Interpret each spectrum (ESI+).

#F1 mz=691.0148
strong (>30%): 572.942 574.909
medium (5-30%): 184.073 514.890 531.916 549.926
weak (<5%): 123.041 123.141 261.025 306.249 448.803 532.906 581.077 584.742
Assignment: Reads as inorganic or metal-containing ion. (p = 0.80). tR 80.1 min.

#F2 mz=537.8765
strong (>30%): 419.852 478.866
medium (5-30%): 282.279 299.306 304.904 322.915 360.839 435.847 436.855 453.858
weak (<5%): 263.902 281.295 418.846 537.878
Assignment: Reads as inorganic or metal-containing ion. (p = 0.80). tR 81.3 min.

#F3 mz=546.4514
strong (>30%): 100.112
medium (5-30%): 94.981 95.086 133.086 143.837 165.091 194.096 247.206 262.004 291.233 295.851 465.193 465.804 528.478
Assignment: Tentative formulas, best first: C34H60NO4+ 0.58. If C34H60NO4+: fragments: 291.233 C19H31O2+, 247.206 C17H27O+, 194.096 C14H12N+, 165.091 C10H13O2+, 100.112 C6H14N+, 95.086 C7H11+. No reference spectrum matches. tR 80.8 min.

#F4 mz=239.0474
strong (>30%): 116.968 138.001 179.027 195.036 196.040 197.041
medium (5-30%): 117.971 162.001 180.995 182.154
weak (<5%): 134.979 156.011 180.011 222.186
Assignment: Reads as inorganic or metal-containing ion. A better scan would help confirm this. (p = 0.78). tR 82.0 min.

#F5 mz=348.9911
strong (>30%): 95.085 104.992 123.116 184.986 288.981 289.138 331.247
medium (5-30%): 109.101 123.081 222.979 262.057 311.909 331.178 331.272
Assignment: By mass alone: 123.081 C8H11O+, 109.101 C8H13+, 95.085 C7H11+. No confident formula. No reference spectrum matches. tR 81.2 min.

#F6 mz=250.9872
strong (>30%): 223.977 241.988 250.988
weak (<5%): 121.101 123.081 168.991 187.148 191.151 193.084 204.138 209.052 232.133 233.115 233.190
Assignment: Reads as inorganic or metal-containing ion. (p = 0.80). tR 81.7 min.

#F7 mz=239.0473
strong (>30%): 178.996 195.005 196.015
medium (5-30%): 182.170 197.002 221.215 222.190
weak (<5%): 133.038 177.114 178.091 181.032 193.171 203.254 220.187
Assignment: Reads as inorganic or metal-containing ion. A better scan would help confirm this. (p = 0.78). tR 80.9 min.

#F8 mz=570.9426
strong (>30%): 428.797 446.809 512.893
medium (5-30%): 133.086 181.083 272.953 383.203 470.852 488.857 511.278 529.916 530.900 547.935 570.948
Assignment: Reads as inorganic or metal-containing ion. (p = 0.80). tR 80.5 min.

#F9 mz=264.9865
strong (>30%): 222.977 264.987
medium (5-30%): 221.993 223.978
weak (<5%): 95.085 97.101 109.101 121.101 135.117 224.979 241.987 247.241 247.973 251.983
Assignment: Neutral losses: C2H2O to 222.977. Tentative formulas, best first: C4H11O9P2+ 0.14. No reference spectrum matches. tR 82.2 min.

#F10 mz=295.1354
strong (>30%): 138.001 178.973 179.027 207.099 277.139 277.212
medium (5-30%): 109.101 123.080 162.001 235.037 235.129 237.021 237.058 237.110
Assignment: By mass alone: 109.101 C8H13+. No confident formula. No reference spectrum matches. tR 82.0 min.

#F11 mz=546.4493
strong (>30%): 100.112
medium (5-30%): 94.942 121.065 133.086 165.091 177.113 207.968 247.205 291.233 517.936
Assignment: Ion formula probably C34H60NO4+. A better scan would help confirm this. (p = 0.71). tR 81.9 min.
Fragment ions: m/z 100.112 C6H14N+ | m/z 121.065 C8H9O+ | m/z 165.091 C10H13O2+ | m/z 247.205 C17H27O+ | m/z 291.233 C19H31O2+

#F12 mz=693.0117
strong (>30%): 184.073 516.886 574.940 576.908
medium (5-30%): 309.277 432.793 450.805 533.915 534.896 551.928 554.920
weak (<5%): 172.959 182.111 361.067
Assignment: Reads as inorganic or metal-containing ion. (p = 0.80). tR 81.4 min.

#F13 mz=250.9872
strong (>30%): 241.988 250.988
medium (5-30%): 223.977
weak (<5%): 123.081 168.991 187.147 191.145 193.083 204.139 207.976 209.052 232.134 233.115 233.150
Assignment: Reads as inorganic or metal-containing ion. (p = 0.80). tR 80.4 min.

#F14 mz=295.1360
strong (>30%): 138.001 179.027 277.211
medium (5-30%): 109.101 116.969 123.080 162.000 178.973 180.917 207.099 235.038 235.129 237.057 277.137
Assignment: By mass alone: 123.080 C8H11O+, 109.101 C8H13+. No confident formula. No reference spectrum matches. tR 80.8 min.

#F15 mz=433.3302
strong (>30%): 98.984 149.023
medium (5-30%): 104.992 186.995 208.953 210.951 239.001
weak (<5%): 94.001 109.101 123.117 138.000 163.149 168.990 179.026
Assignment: Ion formula probably C27H45O4+. A better scan would help confirm this. Some main peaks are unassigned, so the spectrum may be mixed. tR 81.6 min.

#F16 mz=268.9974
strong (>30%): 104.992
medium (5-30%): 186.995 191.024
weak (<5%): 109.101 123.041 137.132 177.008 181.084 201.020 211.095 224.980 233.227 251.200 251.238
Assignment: Probably not a sample metabolite as such: salt cluster ion, C6H9O6Na4+. (p = 0.97). tR 82.3 min.

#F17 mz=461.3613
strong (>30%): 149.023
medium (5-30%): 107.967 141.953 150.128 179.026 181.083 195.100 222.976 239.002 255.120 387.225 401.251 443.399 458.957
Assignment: C29H49O4+; most likely C29H48O4 as [M+H]+. No structure assigned. A better scan would help confirm this. (p = 0.80). tR 80.7 min.
Possible structures for C29H48O4 [M+H]+ (probability): 1-O-decyl 2-O-undecyl benzene-1,2-dicarboxylate, CCCCCCCCCCCOC(=O)c1ccccc1C(=O)OCCCCCCCCCC 0.12 | 2-henicosoxycarbonylbenzoic acid, CCCCCCCCCCCCCCCCCCCCCOC(=O)c1ccccc1C(=O)O 0.04 | 1-O-octyl 2-O-tridecyl benzene-1,2-dicarboxylate, CCCCCCCCCCCCCOC(=O)c1ccccc1C(=O)OCCCCCCCC 0.03 | none of these 0.81
Fragment ions: m/z 149.023 C8H5O3+

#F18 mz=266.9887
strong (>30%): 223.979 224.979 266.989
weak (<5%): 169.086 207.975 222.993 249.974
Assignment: Reads as inorganic or metal-containing ion. (p = 0.80). tR 82.2 min.

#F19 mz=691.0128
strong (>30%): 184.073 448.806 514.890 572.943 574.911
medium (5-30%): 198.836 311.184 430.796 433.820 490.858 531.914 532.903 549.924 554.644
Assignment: Reads as inorganic or metal-containing ion. (p = 0.80). tR 81.6 min.

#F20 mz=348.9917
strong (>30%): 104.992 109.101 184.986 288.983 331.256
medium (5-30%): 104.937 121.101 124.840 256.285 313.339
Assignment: By mass alone: 121.101 C9H13+, 109.101 C8H13+. No confident formula. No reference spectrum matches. tR 82.3 min.

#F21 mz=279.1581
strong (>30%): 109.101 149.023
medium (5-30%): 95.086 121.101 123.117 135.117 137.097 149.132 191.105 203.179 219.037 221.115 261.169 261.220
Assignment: By mass alone: 149.132 C11H17+, 137.097 C9H13O+, 135.117 C10H15+, 123.117 C9H15+, 121.101 C9H13+, 109.101 C8H13+, 95.086 C7H11+. Tentative formulas, best first: C16H23O4+ 0.31. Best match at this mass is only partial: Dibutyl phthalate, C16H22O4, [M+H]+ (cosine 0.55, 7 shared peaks). tR 81.4 min.

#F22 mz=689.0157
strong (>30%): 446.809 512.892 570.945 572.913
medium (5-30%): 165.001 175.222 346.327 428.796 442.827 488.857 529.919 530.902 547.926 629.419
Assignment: Reads as inorganic or metal-containing ion. (p = 0.80). tR 80.9 min.

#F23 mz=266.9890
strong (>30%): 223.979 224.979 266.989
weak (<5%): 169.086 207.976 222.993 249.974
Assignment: Reads as inorganic or metal-containing ion. (p = 0.80). tR 81.0 min.

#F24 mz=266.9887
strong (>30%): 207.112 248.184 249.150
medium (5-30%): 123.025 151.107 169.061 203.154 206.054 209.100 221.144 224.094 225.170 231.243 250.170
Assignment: Reads as inorganic or metal-containing ion. A better scan would help confirm this. (p = 0.78). tR 79.9 min.

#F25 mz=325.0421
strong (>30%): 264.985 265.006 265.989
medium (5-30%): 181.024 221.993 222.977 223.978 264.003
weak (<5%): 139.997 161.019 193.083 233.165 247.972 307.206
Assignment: Probably not a sample metabolite as such: calcium adduct ion, CaC16H15NO2S+. (p = 0.63). tR 82.0 min.

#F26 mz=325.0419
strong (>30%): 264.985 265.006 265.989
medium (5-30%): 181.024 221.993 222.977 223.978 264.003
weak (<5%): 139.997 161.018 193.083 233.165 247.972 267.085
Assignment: Probably not a sample metabolite as such: calcium adduct ion, CaC16H15NO2S+. (p = 0.63). tR 80.4 min.

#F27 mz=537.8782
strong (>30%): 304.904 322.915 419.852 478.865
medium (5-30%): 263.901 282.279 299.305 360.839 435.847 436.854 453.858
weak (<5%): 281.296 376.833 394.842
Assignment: Reads as inorganic or metal-containing ion. (p = 0.80). tR 80.2 min.

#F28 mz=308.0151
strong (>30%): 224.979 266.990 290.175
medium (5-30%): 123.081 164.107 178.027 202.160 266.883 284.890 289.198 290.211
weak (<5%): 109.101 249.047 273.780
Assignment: No confident formula. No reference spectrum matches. tR 80.5 min.

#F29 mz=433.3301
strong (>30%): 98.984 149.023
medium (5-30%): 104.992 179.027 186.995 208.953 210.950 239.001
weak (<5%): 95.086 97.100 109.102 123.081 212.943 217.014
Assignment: Ion formula probably C27H45O4+. A better scan would help confirm this. Some main peaks are unassigned, so the spectrum may be mixed. tR 80.4 min.

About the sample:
Organism or sample type: Homo sapiens
MS platform: LTQ Orbitrap Velos
Preparation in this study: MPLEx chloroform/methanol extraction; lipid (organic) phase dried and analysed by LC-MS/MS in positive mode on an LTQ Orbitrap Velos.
Treatment: MERS-CoV delta4b mutant infection
Material: Calu-3 2B4 cells
Method: lipidomics, positive mode
Time: 12 hours
Data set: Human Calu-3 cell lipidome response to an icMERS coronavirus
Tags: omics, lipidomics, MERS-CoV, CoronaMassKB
